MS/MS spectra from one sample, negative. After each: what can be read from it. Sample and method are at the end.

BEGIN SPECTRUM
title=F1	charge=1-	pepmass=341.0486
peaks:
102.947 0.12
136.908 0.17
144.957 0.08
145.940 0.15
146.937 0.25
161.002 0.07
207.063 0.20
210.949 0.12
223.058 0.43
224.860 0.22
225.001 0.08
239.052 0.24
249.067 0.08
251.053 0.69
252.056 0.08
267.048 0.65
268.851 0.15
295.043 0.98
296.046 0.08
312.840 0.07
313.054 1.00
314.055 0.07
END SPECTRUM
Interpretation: Precursor loses CO to 313.054, CH2O2 to 295.043, C2H2O3 to 267.048. Candidate ion formulas, none certain: C10H17N2O7S2- (score 0.10, explains 51%). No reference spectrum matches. Eluted at 23.2 min. CE 30.

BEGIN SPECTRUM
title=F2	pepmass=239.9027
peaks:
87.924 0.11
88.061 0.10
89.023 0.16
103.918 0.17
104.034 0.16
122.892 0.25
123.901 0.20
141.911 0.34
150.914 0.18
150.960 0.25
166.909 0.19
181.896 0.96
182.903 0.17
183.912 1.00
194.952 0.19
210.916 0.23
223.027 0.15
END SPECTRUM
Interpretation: Reads as inorganic or metal-containing ion. Confidence 0.80. Eluted at 24.5 min. CE 30.

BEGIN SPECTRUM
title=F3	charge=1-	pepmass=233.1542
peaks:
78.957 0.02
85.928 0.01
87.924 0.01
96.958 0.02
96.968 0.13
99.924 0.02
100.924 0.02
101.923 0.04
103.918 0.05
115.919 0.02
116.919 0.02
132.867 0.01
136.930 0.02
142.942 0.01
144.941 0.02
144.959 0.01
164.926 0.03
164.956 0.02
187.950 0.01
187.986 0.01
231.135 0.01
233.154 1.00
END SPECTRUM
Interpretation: Reads as inorganic or metal-containing ion. Confidence 0.80. Eluted at 22.5 min. CE 30.

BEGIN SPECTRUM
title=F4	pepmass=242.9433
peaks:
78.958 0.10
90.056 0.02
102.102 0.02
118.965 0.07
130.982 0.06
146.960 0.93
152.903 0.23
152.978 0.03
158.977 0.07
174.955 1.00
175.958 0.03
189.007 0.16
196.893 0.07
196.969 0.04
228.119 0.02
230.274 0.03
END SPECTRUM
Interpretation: Reads as inorganic or metal-containing ion. A better scan would help confirm this. Confidence 0.78. Eluted at 22.7 min. CE 30.

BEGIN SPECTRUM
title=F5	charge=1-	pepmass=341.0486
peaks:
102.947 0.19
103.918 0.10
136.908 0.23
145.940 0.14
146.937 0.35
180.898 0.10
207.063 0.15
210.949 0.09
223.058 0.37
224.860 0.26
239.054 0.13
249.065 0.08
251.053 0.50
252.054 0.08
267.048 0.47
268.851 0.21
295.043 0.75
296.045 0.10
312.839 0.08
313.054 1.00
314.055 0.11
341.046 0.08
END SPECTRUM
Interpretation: Precursor loses CO to 313.054, CH2O2 to 295.043, C2H2O3 to 267.048. Formula: undetermined. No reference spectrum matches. Eluted at 22.7 min. CE 30.

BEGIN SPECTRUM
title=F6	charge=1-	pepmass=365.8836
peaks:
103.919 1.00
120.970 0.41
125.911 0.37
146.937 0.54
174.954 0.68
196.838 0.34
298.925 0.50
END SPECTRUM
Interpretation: Reads as inorganic or metal-containing ion. Confidence 0.80. Eluted at 24.6 min. CE 30.

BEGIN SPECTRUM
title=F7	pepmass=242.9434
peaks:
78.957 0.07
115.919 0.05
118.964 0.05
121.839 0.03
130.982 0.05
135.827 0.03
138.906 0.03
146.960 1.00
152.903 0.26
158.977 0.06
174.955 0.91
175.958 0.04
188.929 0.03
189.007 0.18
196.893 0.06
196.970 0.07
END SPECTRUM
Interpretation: Reads as inorganic or metal-containing ion. A better scan would help confirm this. Confidence 0.78. Eluted at 24.6 min. CE 30.

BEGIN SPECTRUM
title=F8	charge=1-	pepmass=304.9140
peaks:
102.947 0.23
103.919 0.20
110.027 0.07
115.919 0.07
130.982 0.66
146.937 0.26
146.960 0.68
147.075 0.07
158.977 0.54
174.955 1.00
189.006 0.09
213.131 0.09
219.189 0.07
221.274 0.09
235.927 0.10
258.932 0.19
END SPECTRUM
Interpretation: Reads as inorganic or metal-containing ion. Confidence 0.80. Eluted at 22.7 min. CE 30.

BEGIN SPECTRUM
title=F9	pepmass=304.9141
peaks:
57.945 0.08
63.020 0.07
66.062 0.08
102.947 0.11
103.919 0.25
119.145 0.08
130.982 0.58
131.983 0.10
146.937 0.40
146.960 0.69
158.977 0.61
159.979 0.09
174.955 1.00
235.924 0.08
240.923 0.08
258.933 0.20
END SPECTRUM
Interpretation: Reads as inorganic or metal-containing ion. Confidence 0.80. Eluted at 23.5 min. CE 30.

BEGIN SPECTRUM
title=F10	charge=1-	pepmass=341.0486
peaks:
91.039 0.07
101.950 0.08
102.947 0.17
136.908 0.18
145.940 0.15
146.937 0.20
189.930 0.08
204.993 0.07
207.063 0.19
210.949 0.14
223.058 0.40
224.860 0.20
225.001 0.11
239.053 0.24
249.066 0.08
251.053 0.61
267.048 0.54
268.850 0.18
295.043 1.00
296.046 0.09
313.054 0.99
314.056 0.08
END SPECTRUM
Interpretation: Precursor loses CO to 313.054, CH2O2 to 295.043. Candidate ion formulas, none certain: C10H17N2O7S2- (score 0.11, explains 52%). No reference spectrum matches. Eluted at 23.8 min. CE 30.

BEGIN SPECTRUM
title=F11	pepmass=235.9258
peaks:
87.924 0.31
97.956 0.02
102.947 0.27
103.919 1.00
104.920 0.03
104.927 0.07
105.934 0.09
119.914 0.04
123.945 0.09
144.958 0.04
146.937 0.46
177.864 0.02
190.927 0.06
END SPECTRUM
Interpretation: Reads as inorganic or metal-containing ion. Confidence 0.80. Eluted at 23.8 min. CE 30.

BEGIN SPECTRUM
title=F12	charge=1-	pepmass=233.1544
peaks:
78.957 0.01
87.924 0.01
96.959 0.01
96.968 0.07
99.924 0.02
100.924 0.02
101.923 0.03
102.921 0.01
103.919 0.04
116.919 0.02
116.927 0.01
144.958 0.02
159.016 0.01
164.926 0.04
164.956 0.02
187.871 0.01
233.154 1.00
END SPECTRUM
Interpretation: Reads as inorganic or metal-containing ion. Confidence 0.80. Eluted at 23.3 min. CE 30.

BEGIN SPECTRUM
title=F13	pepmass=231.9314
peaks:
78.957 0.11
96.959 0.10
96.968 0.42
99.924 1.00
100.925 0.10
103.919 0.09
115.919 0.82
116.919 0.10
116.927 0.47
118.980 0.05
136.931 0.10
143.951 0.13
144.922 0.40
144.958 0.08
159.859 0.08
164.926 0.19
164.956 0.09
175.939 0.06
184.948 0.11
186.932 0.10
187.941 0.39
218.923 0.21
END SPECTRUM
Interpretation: Reads as inorganic or metal-containing ion. Confidence 0.80. Eluted at 22.9 min. CE 30.

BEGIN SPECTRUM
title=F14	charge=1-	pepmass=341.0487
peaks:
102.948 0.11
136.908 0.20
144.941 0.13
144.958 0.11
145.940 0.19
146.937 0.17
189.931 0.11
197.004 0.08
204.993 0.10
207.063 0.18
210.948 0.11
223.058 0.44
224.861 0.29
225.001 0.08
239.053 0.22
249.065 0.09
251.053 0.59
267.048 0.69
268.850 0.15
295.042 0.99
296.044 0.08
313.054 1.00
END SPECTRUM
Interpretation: Precursor loses CO to 313.054, C2H2O3 to 267.048. Formula: undetermined. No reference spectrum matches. Eluted at 24.6 min. CE 30.

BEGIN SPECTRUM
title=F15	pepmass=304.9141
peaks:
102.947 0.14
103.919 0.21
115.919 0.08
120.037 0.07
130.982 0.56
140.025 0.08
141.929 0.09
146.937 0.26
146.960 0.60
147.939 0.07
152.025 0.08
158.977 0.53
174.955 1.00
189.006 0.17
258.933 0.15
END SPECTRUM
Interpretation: Reads as inorganic or metal-containing ion. Confidence 0.80. Eluted at 24.4 min. CE 30.

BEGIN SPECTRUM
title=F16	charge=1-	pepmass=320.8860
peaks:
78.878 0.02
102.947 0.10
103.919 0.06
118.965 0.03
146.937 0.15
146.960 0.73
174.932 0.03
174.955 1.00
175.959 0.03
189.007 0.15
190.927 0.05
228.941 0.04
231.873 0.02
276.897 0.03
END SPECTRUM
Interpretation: Reads as inorganic or metal-containing ion. Confidence 0.80. Eluted at 23.1 min. CE 30.

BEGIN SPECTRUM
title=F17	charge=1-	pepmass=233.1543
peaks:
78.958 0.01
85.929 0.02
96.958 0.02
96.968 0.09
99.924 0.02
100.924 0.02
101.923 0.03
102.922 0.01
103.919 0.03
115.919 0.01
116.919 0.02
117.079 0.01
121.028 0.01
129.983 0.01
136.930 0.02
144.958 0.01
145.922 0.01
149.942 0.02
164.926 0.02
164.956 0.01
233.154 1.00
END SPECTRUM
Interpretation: Reads as inorganic or metal-containing ion. Confidence 0.80. Eluted at 24.4 min. CE 30.

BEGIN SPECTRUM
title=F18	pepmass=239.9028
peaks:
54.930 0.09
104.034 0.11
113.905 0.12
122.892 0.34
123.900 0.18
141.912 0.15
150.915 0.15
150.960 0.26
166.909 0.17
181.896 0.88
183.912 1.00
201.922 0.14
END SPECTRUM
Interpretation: Reads as inorganic or metal-containing ion. Confidence 0.80. Eluted at 22.7 min. CE 30.

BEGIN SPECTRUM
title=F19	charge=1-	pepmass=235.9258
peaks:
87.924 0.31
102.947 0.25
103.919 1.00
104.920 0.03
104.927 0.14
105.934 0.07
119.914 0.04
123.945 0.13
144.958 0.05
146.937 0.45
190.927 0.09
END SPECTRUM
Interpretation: Reads as inorganic or metal-containing ion. Confidence 0.80. Eluted at 24.3 min. CE 30.

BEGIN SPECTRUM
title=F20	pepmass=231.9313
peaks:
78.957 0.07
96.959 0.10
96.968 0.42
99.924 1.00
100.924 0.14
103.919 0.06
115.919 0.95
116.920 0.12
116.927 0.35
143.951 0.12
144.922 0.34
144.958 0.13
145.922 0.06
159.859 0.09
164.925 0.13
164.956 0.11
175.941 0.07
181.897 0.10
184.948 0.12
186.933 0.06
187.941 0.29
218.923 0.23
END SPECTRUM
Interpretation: Reads as inorganic or metal-containing ion. Confidence 0.80. Eluted at 23.7 min. CE 30.

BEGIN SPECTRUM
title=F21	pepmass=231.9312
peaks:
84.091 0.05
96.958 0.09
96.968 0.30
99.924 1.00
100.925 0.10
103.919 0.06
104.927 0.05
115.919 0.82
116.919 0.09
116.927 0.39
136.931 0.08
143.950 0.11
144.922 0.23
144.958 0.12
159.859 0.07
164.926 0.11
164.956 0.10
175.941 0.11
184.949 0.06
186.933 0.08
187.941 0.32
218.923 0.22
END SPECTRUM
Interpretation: Reads as inorganic or metal-containing ion. Confidence 0.80. Eluted at 24.5 min. CE 30.

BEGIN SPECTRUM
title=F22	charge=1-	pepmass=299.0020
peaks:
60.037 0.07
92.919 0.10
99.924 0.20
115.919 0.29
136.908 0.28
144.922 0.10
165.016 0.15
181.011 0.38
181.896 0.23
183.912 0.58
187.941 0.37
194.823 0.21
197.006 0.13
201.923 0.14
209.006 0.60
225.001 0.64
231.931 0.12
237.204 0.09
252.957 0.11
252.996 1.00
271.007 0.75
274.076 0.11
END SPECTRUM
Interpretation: Precursor loses CO to 271.007, CH2O2 to 252.996. Formula: undetermined. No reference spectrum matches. Eluted at 24.1 min. CE 30.

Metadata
Species named by the depositors: Reticulitermes speratus
MS platform: Q Exactive
Sample metadata: isolate: SQMC_MT548; tissue: Secondary queen midgut content; sex: female; organism: Reticulitermes speratus
Repository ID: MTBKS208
